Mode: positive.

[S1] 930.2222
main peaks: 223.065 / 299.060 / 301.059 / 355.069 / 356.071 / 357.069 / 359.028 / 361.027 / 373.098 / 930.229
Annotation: Likely siloxane background ion. Confidence 0.95. Eluted at 689 s.

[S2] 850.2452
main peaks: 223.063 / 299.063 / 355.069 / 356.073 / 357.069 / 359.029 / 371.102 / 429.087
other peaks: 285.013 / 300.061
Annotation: Likely siloxane background ion. Confidence 0.95. Eluted at 744 s.

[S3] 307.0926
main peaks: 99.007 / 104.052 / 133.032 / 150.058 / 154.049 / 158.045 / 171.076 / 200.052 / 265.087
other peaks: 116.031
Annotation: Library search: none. No confident formula. Eluted at 763 s.

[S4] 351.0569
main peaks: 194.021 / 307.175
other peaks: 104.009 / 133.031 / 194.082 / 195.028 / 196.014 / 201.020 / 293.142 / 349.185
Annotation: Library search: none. Tentative formulas, best first: C11H16N2O9P+ 0.09. Eluted at 766 s.

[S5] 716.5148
main peaks: 575.505 [C37H67O4+] / 576.512 [C33H71NO4P+]
other peaks: 109.100 [C8H13+] / 123.113 / 194.020 [C5H9NO5P+] / 213.224 / 237.214 / 265.251 [C18H33O+] / 281.269 / 577.510
Annotation: Tentatively the lipid PE 34:2 (C39H74NO8P, [M+H]+). Confidence 0.58. Eluted at 772 s.

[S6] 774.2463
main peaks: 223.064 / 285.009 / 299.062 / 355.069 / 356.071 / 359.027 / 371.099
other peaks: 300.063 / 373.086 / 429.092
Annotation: Likely siloxane background ion. Confidence 0.95. Eluted at 782 s.

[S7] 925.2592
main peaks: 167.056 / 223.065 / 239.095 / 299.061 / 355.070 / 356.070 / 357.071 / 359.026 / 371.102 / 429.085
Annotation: Likely siloxane background ion. Confidence 0.95. Eluted at 813 s.

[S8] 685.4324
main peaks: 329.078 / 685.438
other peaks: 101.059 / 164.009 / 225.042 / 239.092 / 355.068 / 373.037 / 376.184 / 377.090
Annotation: Likely siloxane background ion. This scan alone may not settle the call. Confidence 0.92. Eluted at 814 s.

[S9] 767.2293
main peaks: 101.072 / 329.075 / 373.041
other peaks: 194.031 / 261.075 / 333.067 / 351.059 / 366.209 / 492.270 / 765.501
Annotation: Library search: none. No confident formula. Fragments with one fitting formula: 101.072 C4H9N2O+. Eluted at 830 s.

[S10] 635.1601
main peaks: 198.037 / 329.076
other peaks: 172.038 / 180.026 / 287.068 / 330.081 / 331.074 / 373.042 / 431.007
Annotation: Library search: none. Tentative formulas, best first: C27H32NaO16+ 0.19. Eluted at 840 s.

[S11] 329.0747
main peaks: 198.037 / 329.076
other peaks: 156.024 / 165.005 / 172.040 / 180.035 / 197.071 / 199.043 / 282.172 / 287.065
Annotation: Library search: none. Tentative formulas, best first: C12H17N4O3S2+ 0.14. Precursor loses C2H2O to 287.065. Eluted at 841 s.

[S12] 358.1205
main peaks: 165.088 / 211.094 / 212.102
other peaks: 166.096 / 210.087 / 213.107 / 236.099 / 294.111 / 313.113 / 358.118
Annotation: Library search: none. Tentative formulas, best first: C18H17FN3O4+ 0.26. Eluted at 918 s.

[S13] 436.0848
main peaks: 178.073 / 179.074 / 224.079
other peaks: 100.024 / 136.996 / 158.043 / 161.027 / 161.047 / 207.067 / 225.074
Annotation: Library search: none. Tentative formulas, best first: C15H22N3O8S2+ 0.11. Eluted at 1010 s.

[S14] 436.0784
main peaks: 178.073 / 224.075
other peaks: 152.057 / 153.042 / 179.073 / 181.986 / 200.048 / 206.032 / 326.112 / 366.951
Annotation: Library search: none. Tentative formulas, best first: C12H24NO12P2+ 0.24; C12H22NO14S+ 0.08. Eluted at 1041 s.

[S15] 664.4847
main peaks: 523.474 [C33H63O4+] / 524.479 / 622.034
other peaks: 109.100 [C8H13+] / 137.132 [C10H17+] / 211.204 [C14H27O+] / 224.078 / 436.088 / 525.484 / 623.036
Annotation: Best ion formula, uncertain: C35H71NO8P+. This scan alone may not settle the call. Confidence 0.61. Eluted at 1112 s.

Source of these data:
Species named by the depositors: Colostethus panamansis
Instrument: maXis
This injection: setting: ventral skin; extract: ethyl acetate; medium: R2A broth
Dataset: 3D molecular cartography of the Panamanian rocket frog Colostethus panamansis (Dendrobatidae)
